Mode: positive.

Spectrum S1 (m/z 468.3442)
86.096 ... 11.7 "C5H12N+" | 95.085 ... 6.7 "C7H11+" | 104.107 ... 73.7 "C5H14NO+" | 124.999 ... 20.7 "C2H6O4P+" | 152.070 ... 10.4 "C8H10NO2+" | 166.086 ... 21.7 "C9H12NO2+" | 178.086 ... 10.2 "C10H12NO2+" | 178.122 ... 8.1 "C11H16NO+" | 180.102 ... 12.7 "C10H14NO2+" | 184.073 ... 33.8 "C5H15NO4P+" | 191.179 ... 12.7 | 192.101 ... 4.9 "C11H14NO2+" | 204.100 ... 5.1 | 206.117 ... 5.7 "C12H16NO2+" | 212.091 ... 28.6 | 218.117 ... 5.6 | 234.112 ... 15.0 | 422.305 ... 5.5 "C21H45NO5P+ (C2H6O lost)" | 426.300 ... 50.2 "C20H45NO6P+ (C3H6 lost)" | 427.304 ... 8.2 | 440.316 ... 18.3 "C21H47NO6P+ (C2H4 lost)" | 468.344 ... 100.0 "precursor"
Annotation: Probably LPC O-15:0, C23H50NO6P, as [M+H]+. Elutes at 558 s.

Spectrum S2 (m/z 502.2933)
95.085 ... 4.7 "C7H11+" | 109.100 ... 6.9 "C8H13+" | 121.101 ... 7.3 "C9H13+" | 161.131 ... 4.1 "C12H17+" | 191.179 ... 8.2 | 200.116 ... 4.7 | 202.133 ... 4.4 | 320.221 ... 100.0 "C17H31NNaO3+ (C6H15O4P lost)" | 321.225 ... 20.2 | 440.313 ... 4.1 | 472.307 ... 7.1 | 481.385 ... 5.1 | 499.325 ... 4.3 | 500.333 ... 13.0
Annotation: Ion formula probably C23H46NNaO7P+. Another ion of the same compound would help confirm this. Elutes at 562 s.

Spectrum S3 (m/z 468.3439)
86.096 ... 10.1 "C5H12N+" | 95.085 ... 8.1 "C7H11+" | 104.107 ... 69.6 "C5H14NO+" | 124.999 ... 18.0 "C2H6O4P+" | 152.071 ... 17.8 "C8H10NO2+" | 166.086 ... 19.0 "C9H12NO2+" | 178.086 ... 17.8 "C10H12NO2+" | 180.101 ... 27.9 "C10H14NO2+" | 184.073 ... 28.5 "C5H15NO4P+" | 191.179 ... 22.2 | 192.101 ... 8.1 "C11H14NO2+" | 204.101 ... 8.3 | 206.117 ... 9.5 "C12H16NO2+" | 218.117 ... 7.8 | 220.133 ... 7.8 "C13H18NO2+" | 234.112 ... 28.9 | 408.289 ... 7.3 "C20H43NO5P+ (C3H8O lost)" | 422.304 ... 15.3 "C21H45NO5P+ (C2H6O lost)" | 426.299 ... 9.9 "C20H45NO6P+ (C3H6 lost)" | 440.315 ... 29.7 "C21H47NO6P+ (C2H4 lost)" | 441.317 ... 8.3 | 468.345 ... 100.0 "precursor"
Annotation: Probably LPC O-15:0, C23H50NO6P, as [M+H]+. Elutes at 564 s.

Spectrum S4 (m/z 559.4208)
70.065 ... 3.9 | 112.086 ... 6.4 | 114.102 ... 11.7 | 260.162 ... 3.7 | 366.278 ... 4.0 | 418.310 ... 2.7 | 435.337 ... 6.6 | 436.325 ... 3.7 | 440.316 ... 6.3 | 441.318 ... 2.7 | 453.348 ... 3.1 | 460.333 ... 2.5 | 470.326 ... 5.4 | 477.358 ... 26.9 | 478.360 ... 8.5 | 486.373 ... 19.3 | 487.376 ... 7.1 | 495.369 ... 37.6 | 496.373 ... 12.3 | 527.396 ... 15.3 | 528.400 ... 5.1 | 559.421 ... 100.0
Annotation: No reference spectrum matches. No formula scored well. Mass differences fit CH4O to 527.396. Fragments with one fitting formula: 70.065 C4H8N+. Elutes at 564 s.

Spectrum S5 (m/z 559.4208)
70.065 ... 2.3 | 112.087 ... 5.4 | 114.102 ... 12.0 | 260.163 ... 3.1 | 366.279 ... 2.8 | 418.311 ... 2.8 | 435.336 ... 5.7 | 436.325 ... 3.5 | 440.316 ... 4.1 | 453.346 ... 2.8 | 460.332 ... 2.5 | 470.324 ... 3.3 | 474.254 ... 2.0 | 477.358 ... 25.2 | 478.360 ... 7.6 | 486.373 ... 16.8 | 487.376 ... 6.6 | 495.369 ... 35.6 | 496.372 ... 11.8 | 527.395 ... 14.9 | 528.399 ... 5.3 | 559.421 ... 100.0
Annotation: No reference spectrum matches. No formula scored well. Mass differences fit CH4O to 527.395. Fragments with one fitting formula: 70.065 C4H8N+. Elutes at 566 s.

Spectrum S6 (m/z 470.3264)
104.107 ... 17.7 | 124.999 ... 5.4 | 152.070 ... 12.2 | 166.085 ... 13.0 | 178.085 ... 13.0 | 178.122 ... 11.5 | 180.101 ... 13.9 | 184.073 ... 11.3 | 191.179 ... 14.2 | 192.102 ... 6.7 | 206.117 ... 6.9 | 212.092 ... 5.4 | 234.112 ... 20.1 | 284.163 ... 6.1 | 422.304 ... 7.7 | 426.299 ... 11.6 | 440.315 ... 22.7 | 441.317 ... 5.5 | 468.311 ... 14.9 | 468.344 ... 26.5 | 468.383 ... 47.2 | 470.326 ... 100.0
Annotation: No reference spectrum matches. No formula scored well. Mass differences fit CH2O to 440.315. Fragments with one fitting formula: 104.107 C5H14NO+. Elutes at 568 s.

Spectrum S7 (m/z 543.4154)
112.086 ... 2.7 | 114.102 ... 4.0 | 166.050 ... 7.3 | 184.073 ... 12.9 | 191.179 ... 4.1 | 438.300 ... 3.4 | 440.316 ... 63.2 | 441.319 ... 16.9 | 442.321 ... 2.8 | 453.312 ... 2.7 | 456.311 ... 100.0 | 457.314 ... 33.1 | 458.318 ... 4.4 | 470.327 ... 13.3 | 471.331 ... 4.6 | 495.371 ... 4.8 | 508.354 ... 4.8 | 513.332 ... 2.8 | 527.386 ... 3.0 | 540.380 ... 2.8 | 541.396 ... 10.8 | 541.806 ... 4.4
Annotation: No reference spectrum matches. Candidate ion formulas, none certain: C33H55N2O4+ (score 0.21, explains 79%). Elutes at 554 s.

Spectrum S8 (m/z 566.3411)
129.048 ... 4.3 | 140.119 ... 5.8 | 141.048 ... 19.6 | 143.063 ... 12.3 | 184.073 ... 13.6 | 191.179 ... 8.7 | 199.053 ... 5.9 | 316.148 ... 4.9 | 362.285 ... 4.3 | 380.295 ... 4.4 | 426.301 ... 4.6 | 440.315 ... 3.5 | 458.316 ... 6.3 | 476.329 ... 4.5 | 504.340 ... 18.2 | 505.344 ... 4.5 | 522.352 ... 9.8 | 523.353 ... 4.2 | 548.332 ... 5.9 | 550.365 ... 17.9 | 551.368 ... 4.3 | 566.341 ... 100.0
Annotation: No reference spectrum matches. No formula scored well. Mass differences fit H2O to 548.332, CO2 to 522.352. Elutes at 552 s.

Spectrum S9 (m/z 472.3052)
95.085 ... 7.8 "C7H11+" | 137.132 ... 5.9 "C10H17+" | 152.070 ... 8.3 "C8H10NO2+" | 166.086 ... 13.8 "C9H12NO2+" | 178.086 ... 11.7 "C10H12NO2+" | 180.101 ... 13.5 "C10H14NO2+" | 191.178 ... 14.4 | 206.117 ... 6.2 "C12H16NO2+" | 212.091 ... 12.9 "C10H14NO4+" | 234.112 ... 14.2 "C13H16NO3+" | 266.154 ... 7.0 "C18H20NO+" | 422.304 ... 7.0 | 426.299 ... 34.8 "C27H40NO3+ (CH2O2 lost)" | 427.303 ... 9.6 | 438.264 ... 11.4 "C27H36NO4+ (CH6O lost)" | 440.278 ... 7.4 "C27H38NO4+ (CH4O lost)" | 440.316 ... 18.9 | 441.319 ... 6.4 | 456.309 ... 8.8 | 469.348 ... 11.3 | 470.327 ... 77.6 | 472.306 ... 100.0 "precursor"
Annotation: C28H42NO5+; most likely C28H41NO5 as [M+H]+. No structure assigned. Elutes at 564 s.

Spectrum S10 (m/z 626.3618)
141.048 ... 23.2 "C6H9N2S+" | 186.102 ... 6.5 "C11H12N3+" | 191.179 ... 6.9 | 199.053 ... 5.4 | 227.141 ... 9.6 | 257.226 ... 5.3 "C19H29+" | 260.121 ... 5.3 "C14H18N3S+" | 262.137 ... 7.9 "C14H20N3S+" | 292.111 ... 8.1 | 362.284 ... 8.3 | 504.341 ... 58.1 | 505.344 ... 17.5 | 520.337 ... 5.5 "C32H46N3OS+ (C3H6O4 lost)" | 548.331 ... 10.1 "C33H46N3O2S+ (C2H6O3 lost)" | 564.325 ... 62.1 "C33H46N3O3S+ (C2H6O2 lost)" | 565.329 ... 22.1 | 566.329 ... 5.3 | 608.352 ... 100.0 "C35H50N3O4S+ (H2O lost)" | 609.355 ... 39.3 | 610.355 ... 10.5 | 624.359 ... 10.6 | 626.364 ... 8.3
Annotation: Ion formula probably C35H52N3O5S+. Elutes at 553 s.

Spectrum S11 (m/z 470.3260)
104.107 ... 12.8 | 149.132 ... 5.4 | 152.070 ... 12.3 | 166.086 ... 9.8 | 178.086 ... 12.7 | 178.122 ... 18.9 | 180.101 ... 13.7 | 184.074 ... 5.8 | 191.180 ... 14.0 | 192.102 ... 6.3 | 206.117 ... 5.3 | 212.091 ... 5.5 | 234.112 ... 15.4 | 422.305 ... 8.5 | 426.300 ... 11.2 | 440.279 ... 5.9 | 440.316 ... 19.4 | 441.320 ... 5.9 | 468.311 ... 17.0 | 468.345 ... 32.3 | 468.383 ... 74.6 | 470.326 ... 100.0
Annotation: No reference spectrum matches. No formula scored well. Mass differences fit CH2O to 440.316. Fragments with one fitting formula: 149.132 C11H17+, 104.107 C5H14NO+. Elutes at 569 s.

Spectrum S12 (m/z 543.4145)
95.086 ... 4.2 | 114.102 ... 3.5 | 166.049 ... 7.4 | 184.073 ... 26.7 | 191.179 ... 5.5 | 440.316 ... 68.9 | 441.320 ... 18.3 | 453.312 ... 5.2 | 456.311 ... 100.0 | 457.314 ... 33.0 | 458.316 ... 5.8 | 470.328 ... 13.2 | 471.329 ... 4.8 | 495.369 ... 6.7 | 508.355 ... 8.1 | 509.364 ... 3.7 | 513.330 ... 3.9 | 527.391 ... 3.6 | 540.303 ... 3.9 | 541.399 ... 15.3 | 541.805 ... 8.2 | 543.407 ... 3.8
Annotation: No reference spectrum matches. Candidate ion formulas, none certain: C33H55N2O4+ (score 0.21, explains 75%). Elutes at 553 s.

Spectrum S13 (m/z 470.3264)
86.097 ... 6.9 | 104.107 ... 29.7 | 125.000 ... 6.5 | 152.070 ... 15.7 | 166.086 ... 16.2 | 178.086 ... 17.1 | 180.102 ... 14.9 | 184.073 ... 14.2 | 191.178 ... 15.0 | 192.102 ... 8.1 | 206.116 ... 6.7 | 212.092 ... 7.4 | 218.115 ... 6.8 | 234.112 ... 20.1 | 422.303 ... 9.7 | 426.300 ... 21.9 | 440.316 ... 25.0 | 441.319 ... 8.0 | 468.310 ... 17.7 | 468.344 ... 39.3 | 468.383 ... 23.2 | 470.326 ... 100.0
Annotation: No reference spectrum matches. No formula scored well. Mass differences fit CH2O to 440.316. Fragments with one fitting formula: 104.107 C5H14NO+, 86.097 C5H12N+. Elutes at 566 s.

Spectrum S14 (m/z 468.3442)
86.096 ... 11.8 "C5H12N+" | 95.085 ... 3.6 "C7H11+" | 104.107 ... 67.1 "C5H14NO+" | 105.110 ... 2.3 | 125.000 ... 18.8 "C2H6O4P+" | 137.132 ... 2.2 | 152.071 ... 5.8 "C8H10NO2+" | 166.062 ... 6.2 "C5H13NO3P+" | 166.086 ... 11.3 "C9H12NO2+" | 178.086 ... 6.7 "C10H12NO2+" | 180.102 ... 6.7 "C10H14NO2+" | 184.073 ... 29.3 "C5H15NO4P+" | 191.180 ... 6.3 | 192.102 ... 2.8 "C11H14NO2+" | 206.117 ... 2.7 | 212.091 ... 12.1 | 234.112 ... 5.9 | 422.305 ... 4.3 "C21H45NO5P+ (C2H6O lost)" | 426.301 ... 25.0 | 427.304 ... 5.9 | 440.315 ... 8.8 "C21H47NO6P+ (C2H4 lost)" | 468.345 ... 100.0 "precursor"
Annotation: Probably LPC O-15:0, C23H50NO6P, as [M+H]+. Elutes at 554 s.

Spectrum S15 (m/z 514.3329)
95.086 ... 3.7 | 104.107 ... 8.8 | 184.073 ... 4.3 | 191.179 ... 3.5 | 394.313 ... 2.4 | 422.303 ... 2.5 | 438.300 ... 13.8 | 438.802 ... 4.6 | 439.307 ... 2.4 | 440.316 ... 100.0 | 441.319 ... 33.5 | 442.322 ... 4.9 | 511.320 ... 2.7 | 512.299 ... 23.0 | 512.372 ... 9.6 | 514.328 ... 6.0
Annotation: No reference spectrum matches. Candidate ion formulas, none certain: C27H49NO6P+ (score 0.10, explains 75%). Fragments with one fitting formula: 104.107 C5H14NO+. Elutes at 558 s.

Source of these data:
Sample origin: Hyrtios (sponge)
Run details: material: frozen sponge tissue; extract: dichloromethane-methanol (1:1); setting: Solomon Islands; method: C18 reversed phase, positive ESI, Bruker ImpactII Qq-TOF
Title: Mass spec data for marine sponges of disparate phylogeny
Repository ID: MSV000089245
